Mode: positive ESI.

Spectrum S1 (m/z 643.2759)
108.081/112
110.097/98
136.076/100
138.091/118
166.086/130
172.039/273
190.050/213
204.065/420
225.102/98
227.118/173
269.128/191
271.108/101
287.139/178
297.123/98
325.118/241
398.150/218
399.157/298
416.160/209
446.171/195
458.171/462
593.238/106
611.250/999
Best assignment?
[M+H]+ of C35H38N4O8; best candidate, uncertain: Ep-PxB-6, C=CC1=C(C)C(=Cc2[nH]c(C3c4[nH]c(Cc5[nH]c(C=O)c(C)c5CCO)c(C)c4C(=O)C3C(=O)OC)c(CCC(=O)O)c2C)NC1=O. Class: Tetrapyrroles and derivatives. Estimated probability 0.66. CE 27.5.
Structure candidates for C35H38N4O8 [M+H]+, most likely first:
- Ep-PxB-6, C=CC1=C(C)C(=Cc2[nH]c(C3c4[nH]c(Cc5[nH]c(C=O)c(C)c5CCO)c(C)c4C(=O)C3C(=O)OC)c(CCC(=O)O)c2C)NC1=O 0.66
- something else 0.34
Peak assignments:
- m/z 108.081 C7H10N+
- m/z 110.097 C7H12N+
- m/z 136.076 C8H10NO+
- m/z 138.091 C8H12NO+
- m/z 166.086 C9H12NO2+
- m/z 172.039 C10H6NO2+
- m/z 190.050 C10H8NO3+
- m/z 204.065 C11H10NO3+
- m/z 225.102 C14H13N2O+
- m/z 227.118 C14H15N2O+
- m/z 269.128 C16H17N2O2+
- m/z 271.108 C15H15N2O3+
- m/z 287.139 C16H19N2O3+
- m/z 297.123 C17H17N2O3+
- m/z 325.118 C18H17N2O4+
- m/z 398.150 C24H20N3O3+
- m/z 399.157 C21H23N2O6+
- m/z 416.160 C21H24N2O7+•
- m/z 446.171 C22H26N2O8+•
- m/z 458.171 C26H24N3O5+

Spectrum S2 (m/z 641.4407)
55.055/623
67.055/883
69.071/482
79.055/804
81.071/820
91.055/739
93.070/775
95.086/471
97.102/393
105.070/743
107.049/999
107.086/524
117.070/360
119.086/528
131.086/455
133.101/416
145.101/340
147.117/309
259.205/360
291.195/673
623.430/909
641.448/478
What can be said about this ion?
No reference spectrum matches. No confident formula. Fragments with one fitting formula: 147.117 C11H15+, 145.101 C11H13+, 133.101 C10H13+, 131.086 C10H11+, 119.086 C9H11+, 117.070 C9H9+, 107.086 C8H11+, 107.049 C7H7O+, 105.070 C8H9+, 97.102 C7H13+, 95.086 C7H11+, 93.070 C7H9+, 91.055 C7H7+, 81.071 C6H9+, 79.055 C6H7+, 69.071 C5H9+. Commonly read as 91.055 (benzyl or tropylium), though other structures fit. CE 27.5.

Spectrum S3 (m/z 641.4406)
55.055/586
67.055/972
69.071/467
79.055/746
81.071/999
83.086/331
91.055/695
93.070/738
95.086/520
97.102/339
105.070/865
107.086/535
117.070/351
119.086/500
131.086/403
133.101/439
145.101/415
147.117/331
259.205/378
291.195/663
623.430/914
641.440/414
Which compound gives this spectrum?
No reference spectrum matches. No confident formula. Fragments with one fitting formula: 147.117 C11H15+, 145.101 C11H13+, 133.101 C10H13+, 131.086 C10H11+, 119.086 C9H11+, 117.070 C9H9+, 107.086 C8H11+, 105.070 C8H9+, 97.102 C7H13+, 95.086 C7H11+, 93.070 C7H9+, 91.055 C7H7+, 83.086 C6H11+, 81.071 C6H9+, 79.055 C6H7+. Commonly read as 91.055 (benzyl or tropylium), though other structures fit. CE 27.5.

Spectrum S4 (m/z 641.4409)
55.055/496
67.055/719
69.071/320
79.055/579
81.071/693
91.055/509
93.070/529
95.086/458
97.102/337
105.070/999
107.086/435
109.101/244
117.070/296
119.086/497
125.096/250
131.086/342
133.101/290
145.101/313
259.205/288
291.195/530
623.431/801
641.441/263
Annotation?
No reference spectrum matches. No confident formula. Neutral losses: H2O to 623.431. Fragments with one fitting formula: 145.101 C11H13+, 133.101 C10H13+, 131.086 C10H11+, 125.096 C8H13O+, 119.086 C9H11+, 117.070 C9H9+, 109.101 C8H13+, 107.086 C8H11+, 105.070 C8H9+, 97.102 C7H13+, 95.086 C7H11+, 93.070 C7H9+, 91.055 C7H7+, 81.071 C6H9+, 79.055 C6H7+, 69.071 C5H9+. Commonly read as 91.055 (benzyl or tropylium), though other structures fit. CE 27.5.

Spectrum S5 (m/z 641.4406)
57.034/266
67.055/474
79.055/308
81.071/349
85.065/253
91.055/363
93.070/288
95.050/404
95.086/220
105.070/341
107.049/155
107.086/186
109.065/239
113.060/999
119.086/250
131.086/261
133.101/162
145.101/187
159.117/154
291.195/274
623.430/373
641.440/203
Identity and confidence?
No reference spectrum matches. No confident formula. Fragments with one fitting formula: 159.117 C12H15+, 145.101 C11H13+, 133.101 C10H13+, 131.086 C10H11+, 119.086 C9H11+, 113.060 C6H9O2+, 109.065 C7H9O+, 107.086 C8H11+, 107.049 C7H7O+, 105.070 C8H9+, 95.086 C7H11+, 95.050 C6H7O+, 93.070 C7H9+, 91.055 C7H7+, 85.065 C5H9O+, 81.071 C6H9+, 79.055 C6H7+. Commonly read as 91.055 (benzyl or tropylium), though other structures fit. CE 27.5.

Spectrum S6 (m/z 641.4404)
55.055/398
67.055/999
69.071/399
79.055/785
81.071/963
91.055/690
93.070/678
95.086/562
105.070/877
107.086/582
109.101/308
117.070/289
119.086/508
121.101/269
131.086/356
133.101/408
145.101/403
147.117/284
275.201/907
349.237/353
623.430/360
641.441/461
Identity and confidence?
Ion C39H61O7+, likely [M+H]+ of C39H60O7; structure open. Estimated probability 0.70. CE 27.5.
Structure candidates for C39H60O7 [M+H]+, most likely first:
- CCC=CCC1C(=O)C=CC1CCCCCCCC(=O)OCC(CO)OC(=O)CCCCCCCC1C=CC(=O)C1CC=CCC (in silico) 0.13
- CCC=CCC1C(=O)C=CC1CCCCCCCC(=O)OCC(O)COC(=O)CCCCCCCC1C=CC(=O)C1CC=CCC (in silico) 0.04
- something else 0.83
Peak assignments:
- m/z 55.055 C4H7+
- m/z 67.055 C5H7+
- m/z 69.071 C5H9+
- m/z 79.055 C6H7+
- m/z 81.071 C6H9+
- m/z 91.055 C7H7+
- m/z 93.070 C7H9+
- m/z 95.086 C7H11+
- m/z 105.070 C8H9+
- m/z 107.086 C8H11+
- m/z 109.101 C8H13+
- m/z 117.070 C9H9+
- m/z 119.086 C9H11+
- m/z 121.101 C9H13+
- m/z 131.086 C10H11+
- m/z 133.101 C10H13+
- m/z 145.101 C11H13+
- m/z 147.117 C11H15+
- m/z 275.201 C18H27O2+
- m/z 641.441 C39H61O7+ precursor

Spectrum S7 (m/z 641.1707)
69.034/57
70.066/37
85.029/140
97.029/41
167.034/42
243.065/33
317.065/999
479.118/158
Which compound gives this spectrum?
The ion is C28H33O17+. CE 27.5.

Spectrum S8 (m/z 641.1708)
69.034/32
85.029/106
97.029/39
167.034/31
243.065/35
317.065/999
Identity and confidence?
The ion is C28H33O17+. CE 27.5.

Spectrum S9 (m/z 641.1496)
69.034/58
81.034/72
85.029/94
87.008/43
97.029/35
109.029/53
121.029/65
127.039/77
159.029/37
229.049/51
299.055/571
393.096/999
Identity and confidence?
Ion C31H29O15+, likely [M+H]+ of C31H28O15; structure open. CE 27.5.

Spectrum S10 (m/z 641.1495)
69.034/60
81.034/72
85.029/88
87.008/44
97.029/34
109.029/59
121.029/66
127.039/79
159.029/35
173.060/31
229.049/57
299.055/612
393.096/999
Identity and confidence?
Ion C31H29O15+, likely [M+H]+ of C31H28O15; structure open. CE 27.5.

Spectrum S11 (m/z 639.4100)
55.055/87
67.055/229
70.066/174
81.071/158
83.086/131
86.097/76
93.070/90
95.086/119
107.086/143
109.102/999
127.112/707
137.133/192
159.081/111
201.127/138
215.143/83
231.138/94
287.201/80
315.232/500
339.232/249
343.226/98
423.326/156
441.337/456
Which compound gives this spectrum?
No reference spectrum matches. No confident formula. Fragments with one fitting formula: 137.133 C10H17+, 127.112 C8H15O+, 109.102 C8H13+, 107.086 C8H11+, 95.086 C7H11+, 93.070 C7H9+, 86.097 C5H12N+, 83.086 C6H11+. CE 27.5.

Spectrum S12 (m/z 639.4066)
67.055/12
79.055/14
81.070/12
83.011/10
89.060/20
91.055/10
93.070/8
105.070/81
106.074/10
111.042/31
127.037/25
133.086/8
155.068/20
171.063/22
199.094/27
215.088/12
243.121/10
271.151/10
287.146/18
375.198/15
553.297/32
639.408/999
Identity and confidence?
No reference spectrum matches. No confident formula. Fragments with one fitting formula: 133.086 C6H13O3+, 105.070 C8H9+, 93.070 C7H9+, 91.055 C7H7+, 89.060 C4H9O2+, 81.070 C6H9+. Commonly read as 89.060 (polyethylene glycol unit), though other structures fit. CE 27.5.

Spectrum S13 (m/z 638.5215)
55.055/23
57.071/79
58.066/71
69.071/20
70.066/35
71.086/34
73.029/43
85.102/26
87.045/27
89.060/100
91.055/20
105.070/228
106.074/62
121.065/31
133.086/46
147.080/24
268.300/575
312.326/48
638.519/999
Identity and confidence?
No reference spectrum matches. No confident formula. Fragments with one fitting formula: 133.086 C6H13O3+, 121.065 C8H9O+, 105.070 C8H9+, 89.060 C4H9O2+, 70.066 C4H8N+. Commonly read as 89.060 (polyethylene glycol unit), though other structures fit. CE 27.5.

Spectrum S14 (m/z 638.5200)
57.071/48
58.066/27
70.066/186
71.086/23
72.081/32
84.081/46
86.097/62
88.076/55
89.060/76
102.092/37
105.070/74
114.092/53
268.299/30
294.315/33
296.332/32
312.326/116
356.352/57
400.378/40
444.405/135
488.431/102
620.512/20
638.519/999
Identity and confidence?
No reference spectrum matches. No confident formula. Neutral losses: H2O to 620.512. Fragments with one fitting formula: 114.092 C6H12NO+, 105.070 C8H9+, 102.092 C5H12NO+, 89.060 C4H9O2+, 88.076 C4H10NO+, 86.097 C5H12N+, 84.081 C5H10N+, 72.081 C4H10N+. Commonly read as 89.060 (polyethylene glycol unit), 86.097 (leucine or isoleucine immonium), 84.081 (lysine or pipecolate immonium), though other structures fit. CE 27.5.

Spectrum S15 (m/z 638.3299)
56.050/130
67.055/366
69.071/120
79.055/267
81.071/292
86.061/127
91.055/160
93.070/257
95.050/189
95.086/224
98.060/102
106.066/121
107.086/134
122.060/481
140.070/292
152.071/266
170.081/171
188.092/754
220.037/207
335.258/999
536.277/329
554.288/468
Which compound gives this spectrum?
Tentatively Hexosyl LPE 18:3, CCC=CCC=CCC=CCCCCCCCC(=O)OC(CO)COP(=O)(O)OCCNC1OC(CO)C(O)C(O)C1O or a related isomer (C29H52NO12P, [M+H]+). Estimated probability 0.57. CE 27.5.
Peak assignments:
- m/z 56.050 C3H6N+
- m/z 67.055 C5H7+
- m/z 69.071 C5H9+
- m/z 79.055 C6H7+
- m/z 81.071 C6H9+
- m/z 86.061 C4H8NO+
- m/z 91.055 C7H7+
- m/z 93.070 C7H9+
- m/z 95.050 C6H7O+
- m/z 95.086 C7H11+
- m/z 98.060 C5H8NO+
- m/z 106.066 C7H8N+
- m/z 107.086 C8H11+
- m/z 122.060 C7H8NO+
- m/z 140.070 C7H10NO2+
- m/z 152.071 C8H10NO2+
- m/z 170.081 C8H12NO3+
- m/z 188.092 C8H14NO4+
- m/z 220.037 C7H11NO5P+
- m/z 335.258 C21H35O3+
- m/z 536.277 C28H43NO7P+
- m/z 554.288 C28H45NO8P+

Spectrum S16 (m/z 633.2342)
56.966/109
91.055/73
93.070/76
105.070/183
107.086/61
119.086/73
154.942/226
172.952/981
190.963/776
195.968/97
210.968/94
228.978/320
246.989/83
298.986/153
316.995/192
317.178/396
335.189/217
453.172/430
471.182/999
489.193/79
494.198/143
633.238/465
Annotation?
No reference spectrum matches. No confident formula. Neutral losses: C6H10O5 to 471.182, C6H12O6 to 453.172. Fragments with one fitting formula: 119.086 C9H11+, 107.086 C8H11+, 105.070 C8H9+, 93.070 C7H9+, 91.055 C7H7+. CE 27.5.

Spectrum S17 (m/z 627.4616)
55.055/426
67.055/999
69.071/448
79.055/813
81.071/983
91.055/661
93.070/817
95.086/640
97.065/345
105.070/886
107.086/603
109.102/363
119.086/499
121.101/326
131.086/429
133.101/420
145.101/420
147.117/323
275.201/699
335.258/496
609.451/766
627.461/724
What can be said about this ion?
Best ion formula, uncertain: C39H63O6+. CE 27.5.
Peak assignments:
- m/z 55.055 C4H7+
- m/z 67.055 C5H7+
- m/z 69.071 C5H9+
- m/z 79.055 C6H7+
- m/z 81.071 C6H9+
- m/z 91.055 C7H7+
- m/z 93.070 C7H9+
- m/z 95.086 C7H11+
- m/z 97.065 C6H9O+
- m/z 105.070 C8H9+
- m/z 107.086 C8H11+
- m/z 109.102 C8H13+
- m/z 119.086 C9H11+
- m/z 121.101 C9H13+
- m/z 131.086 C10H11+
- m/z 133.101 C10H13+
- m/z 145.101 C11H13+
- m/z 147.117 C11H15+
- m/z 275.201 C18H27O2+
- m/z 627.461 C39H63O6+ precursor

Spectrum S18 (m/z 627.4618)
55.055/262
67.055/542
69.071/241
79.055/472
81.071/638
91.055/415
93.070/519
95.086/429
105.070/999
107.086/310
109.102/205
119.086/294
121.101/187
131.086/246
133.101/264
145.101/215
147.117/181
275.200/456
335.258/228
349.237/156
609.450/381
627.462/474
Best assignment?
Best ion formula, uncertain: C39H63O6+. CE 27.5.
Peak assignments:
- m/z 55.055 C4H7+
- m/z 67.055 C5H7+
- m/z 69.071 C5H9+
- m/z 79.055 C6H7+
- m/z 81.071 C6H9+
- m/z 91.055 C7H7+
- m/z 93.070 C7H9+
- m/z 95.086 C7H11+
- m/z 105.070 C8H9+
- m/z 107.086 C8H11+
- m/z 109.102 C8H13+
- m/z 119.086 C9H11+
- m/z 121.101 C9H13+
- m/z 131.086 C10H11+
- m/z 133.101 C10H13+
- m/z 145.101 C11H13+
- m/z 147.117 C11H15+
- m/z 275.200 C18H27O2+
- m/z 335.258 C21H35O3+
- m/z 349.237 C21H33O4+
- m/z 627.462 C39H63O6+ precursor

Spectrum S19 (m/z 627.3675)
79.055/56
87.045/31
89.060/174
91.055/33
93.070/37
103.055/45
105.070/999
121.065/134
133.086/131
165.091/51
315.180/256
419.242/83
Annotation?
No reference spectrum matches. No confident formula. Fragments with one fitting formula: 133.086 C6H13O3+, 121.065 C8H9O+, 105.070 C8H9+, 89.060 C4H9O2+, 79.055 C6H7+. Commonly read as 89.060 (polyethylene glycol unit), though other structures fit. CE 27.5.

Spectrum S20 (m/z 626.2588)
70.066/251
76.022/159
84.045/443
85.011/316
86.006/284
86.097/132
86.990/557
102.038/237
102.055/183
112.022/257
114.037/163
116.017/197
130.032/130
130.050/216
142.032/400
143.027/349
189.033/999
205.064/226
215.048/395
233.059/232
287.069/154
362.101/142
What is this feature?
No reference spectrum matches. No confident formula. Fragments with one fitting formula: 130.050 C5H8NO3+, 102.055 C4H8NO2+, 86.097 C5H12N+, 84.045 C4H6NO+, 70.066 C4H8N+. Commonly read as 84.045 (glutamate or glutamine fragment), 70.066 (proline immonium), though other structures fit. CE 27.5.

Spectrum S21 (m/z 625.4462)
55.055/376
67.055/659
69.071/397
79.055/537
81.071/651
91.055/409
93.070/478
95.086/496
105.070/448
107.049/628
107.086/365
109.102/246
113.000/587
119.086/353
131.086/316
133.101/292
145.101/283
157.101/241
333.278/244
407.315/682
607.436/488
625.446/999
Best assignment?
Best ion formula, uncertain: C39H61O6+. Estimated probability 0.81. CE 27.5.
Peak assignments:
- m/z 55.055 C4H7+
- m/z 67.055 C5H7+
- m/z 69.071 C5H9+
- m/z 79.055 C6H7+
- m/z 81.071 C6H9+
- m/z 91.055 C7H7+
- m/z 93.070 C7H9+
- m/z 95.086 C7H11+
- m/z 105.070 C8H9+
- m/z 107.049 C7H7O+
- m/z 107.086 C8H11+
- m/z 109.102 C8H13+
- m/z 119.086 C9H11+
- m/z 131.086 C10H11+
- m/z 133.101 C10H13+
- m/z 145.101 C11H13+
- m/z 157.101 C12H13+
- m/z 407.315 C25H43O4+
- m/z 607.436 C39H59O5+
- m/z 625.446 C39H61O6+ precursor

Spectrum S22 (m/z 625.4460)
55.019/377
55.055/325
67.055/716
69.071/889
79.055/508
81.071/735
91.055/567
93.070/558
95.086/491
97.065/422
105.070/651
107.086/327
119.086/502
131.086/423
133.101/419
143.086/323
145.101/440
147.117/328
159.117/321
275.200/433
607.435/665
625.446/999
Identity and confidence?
Best ion formula, uncertain: C39H61O6+. Estimated probability 0.81. CE 27.5.
Peak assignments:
- m/z 55.019 C3H3O+
- m/z 55.055 C4H7+
- m/z 67.055 C5H7+
- m/z 69.071 C5H9+
- m/z 79.055 C6H7+
- m/z 81.071 C6H9+
- m/z 91.055 C7H7+
- m/z 93.070 C7H9+
- m/z 95.086 C7H11+
- m/z 97.065 C6H9O+
- m/z 105.070 C8H9+
- m/z 107.086 C8H11+
- m/z 119.086 C9H11+
- m/z 131.086 C10H11+
- m/z 133.101 C10H13+
- m/z 143.086 C11H11+
- m/z 145.101 C11H13+
- m/z 147.117 C11H15+
- m/z 159.117 C12H15+
- m/z 625.446 C39H61O6+ precursor

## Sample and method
Species named by the depositors: Cucurbita moschata
Mass spectrometer: Q Exactive
Study: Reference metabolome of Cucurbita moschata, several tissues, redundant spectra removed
